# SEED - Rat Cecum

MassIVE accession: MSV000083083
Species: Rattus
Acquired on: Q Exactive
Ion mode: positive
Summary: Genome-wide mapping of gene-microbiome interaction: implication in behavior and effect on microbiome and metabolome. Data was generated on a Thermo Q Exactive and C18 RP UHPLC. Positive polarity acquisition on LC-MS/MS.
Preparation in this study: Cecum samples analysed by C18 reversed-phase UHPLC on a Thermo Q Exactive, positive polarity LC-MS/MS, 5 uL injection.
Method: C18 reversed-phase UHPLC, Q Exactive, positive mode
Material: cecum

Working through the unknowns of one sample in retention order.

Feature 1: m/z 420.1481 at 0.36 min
73.939 3
78.952 2
82.035 3
84.081 3 C5H10N+
258.095 15 C9H17NNaO6+
420.148 100 precursor
ID: Best ion formula, uncertain: C15H27NNaO11+. This scan alone may not settle the call.
Candidates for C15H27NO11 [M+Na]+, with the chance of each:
COC1OC(CO)C(O)C(OC2OC(CO)C(O)C(O)C2O)C1NC(C)=O: 12%
beta-Galp-(1->4)-GlcpNAc-OMe, COC1OC(CO)C(OC2OC(CO)C(O)C(O)C2O)C(O)C1NC(C)=O: 8%
COCC1OC(O)C(NC(C)=O)C(OC2OC(CO)C(O)C(O)C2O)C1O: 5%
C=C(N)COCC1OC(OC2(CO)OC(CO)C(O)C2O)C(O)C(O)C1O: 4%
something else: 71%

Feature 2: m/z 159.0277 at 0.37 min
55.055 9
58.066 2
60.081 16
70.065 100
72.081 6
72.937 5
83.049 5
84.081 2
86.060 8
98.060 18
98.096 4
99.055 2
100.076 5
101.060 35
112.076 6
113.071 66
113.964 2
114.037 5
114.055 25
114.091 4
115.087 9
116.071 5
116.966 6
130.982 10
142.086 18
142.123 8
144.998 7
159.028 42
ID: Best ion formula, uncertain: C5H4N4NaO+. May be an in-source fragment. Some main peaks are unassigned, so the spectrum may be mixed.

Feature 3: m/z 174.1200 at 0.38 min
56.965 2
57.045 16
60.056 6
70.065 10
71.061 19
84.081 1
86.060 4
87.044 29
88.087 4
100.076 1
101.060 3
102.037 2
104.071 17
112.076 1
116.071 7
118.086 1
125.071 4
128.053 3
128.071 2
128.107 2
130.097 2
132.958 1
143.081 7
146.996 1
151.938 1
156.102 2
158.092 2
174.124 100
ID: No formula scored well. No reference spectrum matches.

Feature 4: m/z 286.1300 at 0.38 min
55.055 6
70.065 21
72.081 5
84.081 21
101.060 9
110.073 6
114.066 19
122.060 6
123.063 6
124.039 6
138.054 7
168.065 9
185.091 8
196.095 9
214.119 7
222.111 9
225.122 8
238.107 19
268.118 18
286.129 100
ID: By mass alone: 168.065 C8H10NO3+, 122.060 C7H8NO+, 114.066 C4H8N3O+, 101.060 C5H9O2+, 84.081 C5H10N+, 72.081 C4H10N+, 70.065 C4H8N+, 55.055 C4H7+. No formula scored well. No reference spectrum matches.

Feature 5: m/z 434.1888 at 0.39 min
70.065 8 C4H8N+
72.081 21 C4H10N+
84.081 5 C5H10N+
110.096 3 C7H12N+
112.039 4 C5H6NO2+
112.112 7 C7H14N+
127.087 19 C6H11N2O+
141.102 2
151.086 3 C8H11N2O+
159.059 6 C6H11N2OS+
169.097 41 C8H13N2O2+
183.113 4 C9H15N2O2+
198.160 2
201.069 26
235.057 6
239.186 2 C12H23N4O+
240.171 6 C12H22N3O2+
257.197 4 C12H25N4O2+
266.098 4 C9H20N3O2S2+
272.143 5 C12H22N3O2S+
304.114 3 C12H22N3O2S2+
306.131 5 C12H24N3O2S2+
323.157 12 C12H27N4O2S2+
374.168 4 C15H28N5O2S2+
375.152 3 C15H27N4O3S2+
392.179 4 C15H30N5O3S2+
416.176 7
434.189 100 precursor
ID: Ion C17H32N5O4S2+, likely [M+H]+ of C17H31N5O4S2; structure open. Likely class: Carboxylic acids and derivatives.

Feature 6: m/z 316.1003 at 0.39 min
58.066 3 C3H8N+
61.890 4
63.932 4
70.065 16 C4H8N+
71.082 3
78.009 4
84.081 18 C5H10N+
110.060 5 C6H8NO+
113.021 4 C3H6NaO3+
114.066 6
121.028 8 C7H5O2+
128.071 5 C6H10NO2+
129.102 6
143.118 5
151.039 8 C8H7O3+
178.052 5
179.034 9 C9H7O4+
196.061 6 C9H10NO4+
221.165 5
226.069 24 C8H13NNaO5+
244.080 20 C8H15NNaO6+
298.090 16 C11H17NNaO7+
316.100 100 precursor
ID: [M+Na]+ of C11H19NO8; a weak lead is N-Acetylmuramic Acid, CC(=O)NC1C(O)OC(CO)C(O)C1OC(C)C(=O)O or something close to it. Likely class: Organooxygen compounds.
Candidates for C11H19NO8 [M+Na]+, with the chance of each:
N-Acetylmuramic Acid, CC(=O)NC1C(O)OC(CO)C(O)C1OC(C)C(=O)O: 49%
something else: 51%

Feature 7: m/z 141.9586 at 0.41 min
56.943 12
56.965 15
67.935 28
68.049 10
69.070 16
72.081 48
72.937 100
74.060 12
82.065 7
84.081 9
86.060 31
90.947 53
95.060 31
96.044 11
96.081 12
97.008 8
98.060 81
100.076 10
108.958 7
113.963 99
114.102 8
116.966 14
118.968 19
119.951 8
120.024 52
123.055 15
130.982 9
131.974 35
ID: Likely iron adduct ion: FeC3H4NO2+. This scan alone may not settle the call.

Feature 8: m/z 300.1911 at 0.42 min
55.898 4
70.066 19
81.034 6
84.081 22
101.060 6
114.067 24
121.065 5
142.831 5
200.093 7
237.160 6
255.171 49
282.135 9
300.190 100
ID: Precursor loses CH3NO to 255.171. By mass alone: 121.065 C8H9O+, 114.067 C4H8N3O+, 101.060 C5H9O2+, 84.081 C5H10N+, 81.034 C5H5O+, 70.066 C4H8N+. Candidate ion formulas, none certain: C14H26N3O4+, score 0.26. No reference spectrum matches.

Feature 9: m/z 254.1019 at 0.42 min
84.044 5 C4H6NO+
84.081 21 C5H10N+
110.071 6
118.065 6 C8H8N+
120.081 6 C8H10N+
122.060 7 C7H8NO+
126.055 7 C6H8NO2+
178.086 21 C10H12NO2+
185.141 5
195.112 10
236.092 7 C12H14NO4+
254.101 100 precursor
ID: Best ion formula, uncertain: C12H16NO5+.
Candidates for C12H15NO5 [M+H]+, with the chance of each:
CN1CCCC1C(=O)c1oc(CO)cc(=O)c1O: 22%
O=Cc1ccc2n1CC1(CC2)OC(O)C(CO)O1: 4%
something else: 74%

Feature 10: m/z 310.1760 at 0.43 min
56.916 5
70.065 100 C4H8N+
84.081 13 C5H10N+
98.060 9 C5H8NO+
106.036 6
116.070 12 C5H10NO2+
126.055 11 C6H8NO2+
136.076 8 C8H10NO+
166.061 21 C7H8N3O2+
182.922 5
195.113 8 C10H15N2O2+
213.123 94 C10H17N2O3+
281.228 6
292.075 6
298.143 6
310.176 39 precursor
ID: [M+H]+ of C15H23N3O4; probably Pro-Pro-Pro, O=C(O)C1CCCN1C(=O)C1CCCN1C(=O)C1CCCN1 or a near isomer. Likely class: Polypeptides.
Candidates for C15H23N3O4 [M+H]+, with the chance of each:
Pro-Pro-Pro, O=C(O)C1CCCN1C(=O)C1CCCN1C(=O)C1CCCN1: 76%
something else: 24%

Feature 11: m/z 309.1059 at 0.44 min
70.065 48 C4H8N+
84.081 30 C5H10N+
98.060 6 C5H8NO+
134.976 7
160.076 25 C10H10NO+
213.123 35 C10H17N2O3+
225.122 7 C9H18N2NaO3+
296.101 7
309.105 100 precursor
ID: Best ion formula, uncertain: C12H18N2NaO6+. Another ion of the same compound would help confirm this.

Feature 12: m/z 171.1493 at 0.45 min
55.018 5 C3H3O+
55.055 6 C4H7+
56.068 4
56.965 31
68.952 5
72.045 50 C3H6NO+
72.081 32 C4H10N+
83.086 11 C6H11+
84.044 8 C4H6NO+
86.096 9 C5H12N+
89.071 71 C3H9N2O+
89.940 11
99.860 5
100.076 9 C5H10NO+
112.075 4 C6H10NO+
125.961 9
126.055 5
130.966 25
134.175 5
148.019 5
148.977 77
150.097 5
154.087 10
171.149 100 precursor
ID: Best ion formula, uncertain: C9H19N2O+.

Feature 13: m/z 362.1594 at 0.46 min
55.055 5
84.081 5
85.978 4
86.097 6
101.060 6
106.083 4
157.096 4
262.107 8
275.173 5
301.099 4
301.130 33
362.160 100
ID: Candidate ion formulas, none certain: C19H24NO6+, score 0.80. Assuming C19H24NO6+: fragment formulas: 262.107 C14H16NO4+, 101.060 C5H9O2+, 55.055 C4H7+. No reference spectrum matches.

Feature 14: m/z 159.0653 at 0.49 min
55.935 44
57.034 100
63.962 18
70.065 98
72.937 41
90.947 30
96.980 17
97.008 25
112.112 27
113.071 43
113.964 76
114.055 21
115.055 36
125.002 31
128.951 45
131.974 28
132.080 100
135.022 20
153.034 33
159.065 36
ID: Likely inorganic or metal-containing ion. This scan alone may not settle the call.

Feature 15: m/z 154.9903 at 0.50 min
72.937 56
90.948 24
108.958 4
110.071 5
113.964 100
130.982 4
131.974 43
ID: Likely inorganic or metal-containing ion.
